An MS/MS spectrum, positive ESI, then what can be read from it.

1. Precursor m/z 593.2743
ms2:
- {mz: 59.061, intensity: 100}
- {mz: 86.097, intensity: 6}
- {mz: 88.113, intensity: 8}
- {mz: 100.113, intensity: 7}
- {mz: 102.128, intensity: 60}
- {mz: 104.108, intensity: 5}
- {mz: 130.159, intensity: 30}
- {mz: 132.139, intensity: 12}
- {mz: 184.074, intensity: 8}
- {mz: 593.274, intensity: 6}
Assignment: Ion formula probably C36H41N4S2+. A better scan would help confirm this. Confidence 0.61. tR 131 s.
Fragment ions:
  m/z 59.061 C2H7N2+
  m/z 86.097 C5H12N+
  m/z 88.113 C5H14N+
  m/z 100.113 C6H14N+
  m/z 102.128 C6H16N+
  m/z 130.159 C8H20N+
  m/z 593.274 precursor

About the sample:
Source: Homo sapiens
Mass spectrometer: Q-Exactive
Preparation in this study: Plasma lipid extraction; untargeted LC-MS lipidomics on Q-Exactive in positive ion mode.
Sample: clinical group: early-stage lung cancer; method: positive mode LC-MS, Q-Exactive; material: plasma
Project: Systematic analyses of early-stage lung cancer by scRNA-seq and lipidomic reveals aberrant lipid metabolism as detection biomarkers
